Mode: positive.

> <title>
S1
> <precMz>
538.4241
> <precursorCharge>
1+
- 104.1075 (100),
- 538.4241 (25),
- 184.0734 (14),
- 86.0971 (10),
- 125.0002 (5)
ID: Likely formula C28H60NO6P ([M+H]+, ion C28H61NO6P+). Likely class: Glycerophospholipids. (p = 0.87). Eluted at 422 s.
Annotated peaks: 86.0971 C5H12N+; 104.1075 C5H14NO+; 125.0002 C2H6O4P+; 184.0734 C5H15NO4P+; 538.4241 C28H61NO6P+ (precursor)

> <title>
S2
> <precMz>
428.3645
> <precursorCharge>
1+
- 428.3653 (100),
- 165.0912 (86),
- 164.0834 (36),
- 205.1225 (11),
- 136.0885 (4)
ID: Tentative formulas, best first: C25H51NO2P+, score 0.09. Eluted at 551 s.

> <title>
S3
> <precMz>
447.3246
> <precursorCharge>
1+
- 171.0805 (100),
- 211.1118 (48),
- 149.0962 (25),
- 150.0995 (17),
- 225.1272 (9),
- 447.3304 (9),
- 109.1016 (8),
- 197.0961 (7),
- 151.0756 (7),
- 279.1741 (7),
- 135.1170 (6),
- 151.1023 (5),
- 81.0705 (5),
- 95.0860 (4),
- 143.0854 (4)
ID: Tentative formulas, best first: C31H43O2+, score 0.86. Assuming C31H43O2+: assigned ions: 279.1741 C20H23O+, 225.1272 C16H17O+, 211.1118 C15H15O+, 197.0961 C14H13O+, 171.0805 C12H11O+, 151.0756 C9H11O2+, 149.0962 C10H13O+, 143.0854 C11H11+, 135.1170 C10H15+, 109.1016 C8H13+, 95.0860 C7H11+, 81.0705 C6H9+. Eluted at 433 s.

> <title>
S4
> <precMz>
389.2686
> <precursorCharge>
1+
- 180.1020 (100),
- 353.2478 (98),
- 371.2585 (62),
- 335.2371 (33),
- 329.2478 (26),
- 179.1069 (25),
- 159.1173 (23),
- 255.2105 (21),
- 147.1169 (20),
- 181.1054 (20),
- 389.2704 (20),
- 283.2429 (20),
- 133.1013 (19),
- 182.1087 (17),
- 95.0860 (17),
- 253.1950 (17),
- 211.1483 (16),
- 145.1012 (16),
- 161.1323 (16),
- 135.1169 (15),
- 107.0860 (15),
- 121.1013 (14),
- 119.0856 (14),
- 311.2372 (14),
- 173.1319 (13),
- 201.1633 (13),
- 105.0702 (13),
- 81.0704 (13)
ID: The ion is C24H37O4+. Likely class: Steroids and steroid derivatives. (p = 1.00). Eluted at 255 s.
Annotated peaks: 81.0704 C6H9+; 95.0860 C7H11+; 105.0702 C8H9+; 107.0860 C8H11+; 119.0856 C9H11+; 121.1013 C9H13+; 133.1013 C10H13+; 135.1169 C10H15+; 145.1012 C11H13+; 147.1169 C11H15+; 159.1173 C12H15+; 161.1323 C12H17+; 173.1319 C13H17+; 179.1069 C11H15O2+; 201.1633 C15H21+ loss of C9H16O4; 211.1483 C16H19+ loss of C8H18O4; 253.1950 C19H25+ loss of C5H12O4; 255.2105 C19H27+ loss of C5H10O4; 283.2429 C21H31+ loss of C3H6O4; 311.2372 C22H31O+ loss of C2H6O3; 329.2478 C22H33O2+ loss of C2H4O2; 335.2371 C24H31O+ loss of 3 H2O; 353.2478 C24H33O2+ loss of 2 H2O; 371.2585 C24H35O3+ loss of H2O; 389.2704 C24H37O4+ (precursor)

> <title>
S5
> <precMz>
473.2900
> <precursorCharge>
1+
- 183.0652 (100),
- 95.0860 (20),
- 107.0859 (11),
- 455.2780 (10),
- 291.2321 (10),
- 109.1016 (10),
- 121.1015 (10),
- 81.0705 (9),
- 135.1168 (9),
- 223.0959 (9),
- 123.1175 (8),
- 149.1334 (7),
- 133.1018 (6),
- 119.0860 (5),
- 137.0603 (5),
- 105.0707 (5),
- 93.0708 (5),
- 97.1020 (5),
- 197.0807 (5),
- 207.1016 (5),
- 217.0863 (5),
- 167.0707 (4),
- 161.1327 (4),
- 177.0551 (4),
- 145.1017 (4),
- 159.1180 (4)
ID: Tentative composition C28H41O6+. (p = 0.54). Eluted at 417 s.
Annotated peaks: 81.0705 C6H9+; 93.0708 C7H9+; 95.0860 C7H11+; 97.1020 C7H13+; 105.0707 C8H9+; 107.0859 C8H11+; 109.1016 C8H13+; 119.0860 C9H11+; 121.1015 C9H13+; 123.1175 C9H15+; 133.1018 C10H13+; 135.1168 C10H15+; 137.0603 C8H9O2+; 145.1017 C11H13+; 149.1334 C11H17+; 159.1180 C12H15+; 161.1327 C12H17+; 167.0707 C9H11O3+; 177.0551 C10H9O3+; 183.0652 C9H11O4+; 197.0807 C10H13O4+; 207.1016 C12H15O3+; 217.0863 C13H13O3+; 223.0959 C12H15O4+; 291.2321 C19H31O2+ loss of C9H10O4

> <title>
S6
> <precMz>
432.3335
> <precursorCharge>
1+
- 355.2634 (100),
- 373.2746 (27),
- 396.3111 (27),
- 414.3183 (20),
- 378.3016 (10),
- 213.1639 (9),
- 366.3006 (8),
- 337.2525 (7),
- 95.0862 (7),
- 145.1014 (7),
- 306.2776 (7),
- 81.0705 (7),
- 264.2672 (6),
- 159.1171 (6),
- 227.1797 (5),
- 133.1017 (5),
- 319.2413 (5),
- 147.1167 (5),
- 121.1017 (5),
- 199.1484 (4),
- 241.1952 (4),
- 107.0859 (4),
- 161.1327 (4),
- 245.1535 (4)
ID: Tentative composition C23H46NO6+. This scan alone may not settle the call. Some main peaks are unassigned, so the spectrum may be mixed. Eluted at 311 s.

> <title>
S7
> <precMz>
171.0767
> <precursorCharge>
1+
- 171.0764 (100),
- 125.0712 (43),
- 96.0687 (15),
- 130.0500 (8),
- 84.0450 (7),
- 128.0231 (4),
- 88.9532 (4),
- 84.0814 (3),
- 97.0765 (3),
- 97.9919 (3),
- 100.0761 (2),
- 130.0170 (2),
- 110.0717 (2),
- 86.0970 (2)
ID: Tentatively 1-methyl-5-imidazolelactic acid, Cn1cncc1CC(O)C(=O)O (C7H10N2O3, [M+H]+). Likely class: Azoles. (p = 0.58). Eluted at 22 s.
Annotated peaks: 84.0450 C4H6NO+ loss of C3H5NO2; 84.0814 C5H10N+ loss of C2HNO3; 97.0765 C5H9N2+ loss of C2H2O3; 100.0761 C5H10NO+ loss of C2HNO2; 125.0712 C6H9N2O+ loss of CH2O2; 130.0500 C5H8NO3+ loss of C2H3N; 171.0764 C7H11N2O3+ (precursor)
Chance of each structure for C7H10N2O3 [M+H]+: 1-methyl-5-imidazolelactic acid, Cn1cncc1CC(O)C(=O)O (0.58); not listed (0.42)

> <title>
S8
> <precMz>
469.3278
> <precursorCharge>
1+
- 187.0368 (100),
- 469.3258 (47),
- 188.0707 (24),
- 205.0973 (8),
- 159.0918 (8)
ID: Tentative composition C28H46NaO4+. This ion alone may not settle the call. (p = 0.70). Eluted at 457 s.
Annotated peaks: 187.0368 C9H8NaO3+; 469.3258 C28H46NaO4+ (precursor)

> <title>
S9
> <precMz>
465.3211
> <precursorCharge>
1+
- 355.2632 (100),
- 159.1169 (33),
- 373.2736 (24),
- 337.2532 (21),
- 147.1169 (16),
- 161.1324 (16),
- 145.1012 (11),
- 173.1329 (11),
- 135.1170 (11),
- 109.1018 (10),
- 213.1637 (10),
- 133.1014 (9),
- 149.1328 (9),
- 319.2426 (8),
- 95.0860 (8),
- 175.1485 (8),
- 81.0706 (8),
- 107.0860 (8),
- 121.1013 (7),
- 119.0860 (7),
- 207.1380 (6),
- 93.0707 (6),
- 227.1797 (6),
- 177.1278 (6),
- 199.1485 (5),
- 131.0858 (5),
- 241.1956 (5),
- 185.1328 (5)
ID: Likely formula C27H44O6 ([M+H]+, ion C27H45O6+). (p = 0.76). Eluted at 320 s.
Annotated peaks: 81.0706 C6H9+; 93.0707 C7H9+; 95.0860 C7H11+; 107.0860 C8H11+; 109.1018 C8H13+; 119.0860 C9H11+; 121.1013 C9H13+; 131.0858 C10H11+; 133.1014 C10H13+; 135.1170 C10H15+; 145.1012 C11H13+; 147.1169 C11H15+; 149.1328 C11H17+; 159.1169 C12H15+; 161.1324 C12H17+; 173.1329 C13H17+; 175.1485 C13H19+; 177.1278 C12H17O+; 185.1328 C14H17+; 199.1485 C15H19+; 207.1380 C13H19O2+; 213.1637 C16H21+; 227.1797 C17H23+; 241.1956 C18H25+; 319.2426 C24H31+ loss of C3H14O6; 337.2532 C24H33O+ loss of C3H12O5; 355.2632 C24H35O2+ loss of C3H10O4; 373.2736 C24H37O3+ loss of C3H8O3

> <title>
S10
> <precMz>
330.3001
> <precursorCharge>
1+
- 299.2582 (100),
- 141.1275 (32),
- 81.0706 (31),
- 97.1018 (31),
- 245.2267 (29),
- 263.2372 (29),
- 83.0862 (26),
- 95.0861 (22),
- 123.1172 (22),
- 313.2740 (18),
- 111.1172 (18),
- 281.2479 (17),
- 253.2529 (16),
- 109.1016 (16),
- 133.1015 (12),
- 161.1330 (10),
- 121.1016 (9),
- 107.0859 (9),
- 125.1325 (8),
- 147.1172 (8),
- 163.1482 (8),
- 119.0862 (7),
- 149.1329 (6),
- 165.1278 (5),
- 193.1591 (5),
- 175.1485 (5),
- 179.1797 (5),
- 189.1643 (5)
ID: Likely formula C19H36O3 ([M+NH4]+, ion C19H40NO3+). (p = 0.75). Eluted at 460 s.
Annotated peaks: 81.0706 C6H9+; 83.0862 C6H11+; 95.0861 C7H11+; 97.1018 C7H13+; 107.0859 C8H11+; 109.1016 C8H13+; 111.1172 C8H15+; 119.0862 C9H11+; 121.1016 C9H13+; 123.1172 C9H15+; 125.1325 C9H17+; 133.1015 C10H13+ loss of C9H27NO3; 141.1275 C9H17O+ loss of C10H23NO2; 147.1172 C11H15+ loss of C8H25NO3; 149.1329 C11H17+ loss of C8H23NO3; 161.1330 C12H17+ loss of C7H23NO3; 163.1482 C12H19+ loss of C7H21NO3; 165.1278 C11H17O+ loss of C8H23NO2; 175.1485 C13H19+ loss of C6H21NO3; 179.1797 C13H23+ loss of C6H17NO3; 245.2267 C18H29+ loss of CH11NO3; 253.2529 C17H33O+ loss of C2H7NO2; 263.2372 C18H31O+ loss of CH9NO2; 281.2479 C18H33O2+ loss of CH7NO; 299.2582 C18H35O3+ loss of CH5N; 313.2740 C19H37O3+ loss of NH3

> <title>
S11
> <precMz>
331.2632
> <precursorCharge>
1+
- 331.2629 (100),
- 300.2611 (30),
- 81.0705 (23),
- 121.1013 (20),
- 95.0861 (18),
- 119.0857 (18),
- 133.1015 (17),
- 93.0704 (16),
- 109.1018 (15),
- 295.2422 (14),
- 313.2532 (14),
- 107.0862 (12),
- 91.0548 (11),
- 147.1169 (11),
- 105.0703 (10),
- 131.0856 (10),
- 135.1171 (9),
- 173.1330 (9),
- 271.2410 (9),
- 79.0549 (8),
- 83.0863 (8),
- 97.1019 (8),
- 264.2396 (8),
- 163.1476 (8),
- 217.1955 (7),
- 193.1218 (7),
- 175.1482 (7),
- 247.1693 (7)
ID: The ion is C22H35O2+. (p = 1.00). Eluted at 457 s.
Annotated peaks: 79.0549 C6H7+; 81.0705 C6H9+; 83.0863 C6H11+; 91.0548 C7H7+; 93.0704 C7H9+; 95.0861 C7H11+; 97.1019 C7H13+; 105.0703 C8H9+; 107.0862 C8H11+; 109.1018 C8H13+; 119.0857 C9H11+; 121.1013 C9H13+; 131.0856 C10H11+; 133.1015 C10H13+ loss of C12H22O2; 135.1171 C10H15+ loss of C12H20O2; 147.1169 C11H15+ loss of C11H20O2; 163.1476 C12H19+ loss of C10H16O2; 173.1330 C13H17+ loss of C9H18O2; 175.1482 C13H19+ loss of C9H16O2; 193.1218 C12H17O2+ loss of C10H18; 217.1955 C16H25+ loss of C6H10O2; 247.1693 C16H23O2+ loss of C6H12; 295.2422 C22H31+ loss of 2 H2O; 313.2532 C22H33O+ loss of H2O; 331.2629 C22H35O2+ (precursor)

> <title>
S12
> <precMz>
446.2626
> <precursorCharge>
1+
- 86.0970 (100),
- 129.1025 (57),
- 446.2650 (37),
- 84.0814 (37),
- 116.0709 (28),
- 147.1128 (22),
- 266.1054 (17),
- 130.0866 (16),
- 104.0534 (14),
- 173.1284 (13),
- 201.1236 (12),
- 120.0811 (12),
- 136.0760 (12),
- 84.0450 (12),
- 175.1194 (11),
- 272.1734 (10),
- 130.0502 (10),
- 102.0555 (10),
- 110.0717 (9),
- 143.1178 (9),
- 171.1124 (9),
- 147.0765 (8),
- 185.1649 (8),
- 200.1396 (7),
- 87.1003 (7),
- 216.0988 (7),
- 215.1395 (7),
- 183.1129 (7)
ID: Likely formula C19H35N5O7 ([M+H]+, ion C19H36N5O7+). This scan alone may not settle the call. (p = 0.79). Eluted at 19 s.
Annotated peaks: 84.0450 C4H6NO+; 84.0814 C5H10N+; 86.0970 C5H12N+; 102.0555 C4H8NO2+; 110.0717 C5H8N3+; 116.0709 C5H10NO2+; 120.0811 C8H10N+; 129.1025 C6H13N2O+; 130.0502 C5H8NO3+; 130.0866 C6H12NO2+; 136.0760 C8H10NO+; 143.1178 C7H15N2O+; 147.0765 C5H11N2O3+; 147.1128 C6H15N2O2+; 171.1124 C8H15N2O2+; 173.1284 C8H17N2O2+; 175.1194 C6H15N4O2+; 183.1129 C9H15N2O2+; 185.1649 C10H21N2O+; 200.1396 C9H18N3O2+; 201.1236 C9H17N2O3+; 215.1395 C10H19N2O3+; 216.0988 C8H14N3O4+; 446.2650 C19H36N5O7+ (precursor)

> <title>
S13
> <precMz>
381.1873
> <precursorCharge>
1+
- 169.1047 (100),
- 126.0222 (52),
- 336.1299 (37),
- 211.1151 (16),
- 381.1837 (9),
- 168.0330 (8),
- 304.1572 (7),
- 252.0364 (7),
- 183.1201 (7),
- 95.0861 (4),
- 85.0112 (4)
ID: Losses from the precursor: C2H7N to 336.1299. Tentative formulas, best first: C16H33N2O4S2+, score 0.55. The first would be C16H32N2O4S2 as [M+H]+. Assuming C16H33N2O4S2+: main product ions: 336.1299 C14H26NO4S2+, 304.1572 C14H26NO4S+, 252.0364 C8H14NO4S2+, 211.1151 C12H19OS+, 183.1201 C11H19S+, 169.1047 C10H17S+, 168.0330 C4H10NO4S+, 126.0222 C2H8NO3S+, 95.0861 C7H11+, 85.0112 C4H5S+. Eluted at 273 s.

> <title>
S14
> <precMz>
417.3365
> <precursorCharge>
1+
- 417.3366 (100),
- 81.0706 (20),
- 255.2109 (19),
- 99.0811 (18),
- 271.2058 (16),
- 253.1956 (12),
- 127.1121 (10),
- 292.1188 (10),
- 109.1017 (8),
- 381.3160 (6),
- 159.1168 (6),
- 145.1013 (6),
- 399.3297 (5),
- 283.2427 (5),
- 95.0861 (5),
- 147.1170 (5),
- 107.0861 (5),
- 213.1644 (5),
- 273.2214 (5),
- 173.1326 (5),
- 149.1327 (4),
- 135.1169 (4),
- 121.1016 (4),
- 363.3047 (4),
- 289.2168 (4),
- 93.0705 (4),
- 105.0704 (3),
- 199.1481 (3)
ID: Losses from the precursor: 2 H2O to 381.3160, 3 H2O to 363.3047. Low-mass fragments fit 173.1326 C13H17+, 159.1168 C12H15+, 149.1327 C11H17+, 147.1170 C11H15+, 145.1013 C11H13+, 135.1169 C10H15+, 127.1121 C8H15O+, 121.1016 C9H13+, 109.1017 C8H13+, 107.0861 C8H11+, 105.0704 C8H9+, 99.0811 C6H11O+, 95.0861 C7H11+, 93.0705 C7H9+. Eluted at 265 s.

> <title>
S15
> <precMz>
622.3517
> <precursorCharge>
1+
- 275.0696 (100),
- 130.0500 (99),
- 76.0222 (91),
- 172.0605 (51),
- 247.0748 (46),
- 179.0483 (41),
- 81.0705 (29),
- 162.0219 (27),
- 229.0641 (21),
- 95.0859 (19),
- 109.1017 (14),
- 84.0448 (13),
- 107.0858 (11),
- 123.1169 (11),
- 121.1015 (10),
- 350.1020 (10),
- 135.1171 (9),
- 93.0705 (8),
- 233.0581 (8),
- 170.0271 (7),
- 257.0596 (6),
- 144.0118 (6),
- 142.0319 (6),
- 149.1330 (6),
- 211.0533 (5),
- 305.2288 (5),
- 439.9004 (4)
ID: Likely formula C32H51N3O7S ([M+H]+, ion C32H52N3O7S+). (p = 0.77). Eluted at 387 s.
Annotated peaks: 76.0222 C2H6NS+; 81.0705 C6H9+; 84.0448 C4H6NO+; 93.0705 C7H9+; 95.0859 C7H11+; 107.0858 C8H11+; 109.1017 C8H13+; 121.1015 C9H13+; 123.1169 C9H15+; 130.0500 C5H8NO3+; 135.1171 C10H15+; 142.0319 C6H8NOS+; 144.0118 C5H6NO2S+; 149.1330 C11H17+; 162.0219 C5H8NO3S+; 170.0271 C7H8NO2S+; 172.0605 C7H10NO4+; 179.0483 C5H11N2O3S+; 211.0533 C9H11N2O2S+; 229.0641 C9H13N2O3S+; 247.0748 C9H15N2O4S+; 275.0696 C10H15N2O5S+; 350.1020 C12H20N3O7S+
Chance of each structure for C32H51N3O7S [M+H]+: CC(=O)NC(CCC(=O)NC(CS)C(=O)NCC(=O)OCC=C(C)CCC=C(C)CCC=C(C)CCC=C(C)C)C(=O)O (in silico) (0.08); CC(=O)NC(CCC(=O)NC(CSCC=C(C)CCC=C(C)CCC=C(C)CCC=C(C)C)C(=O)NCC(=O)O)C(=O)O (in silico) (0.03); not listed (0.89)

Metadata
Sample origin: Mus musculus
Mass spectrometer: Q Exactive
Preparation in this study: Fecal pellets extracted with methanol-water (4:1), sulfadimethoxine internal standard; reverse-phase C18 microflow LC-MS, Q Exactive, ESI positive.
Sample metadata: method: C18 reverse phase, ESI positive, Q Exactive, microflow; time: day 75; material: feces; health: healthy; diet phase: returned to normal diet; treatment: iron-deficient diet; extract: methanol-water (4:1)
Data set: 09182020 Mouse diet study microflow
MassIVE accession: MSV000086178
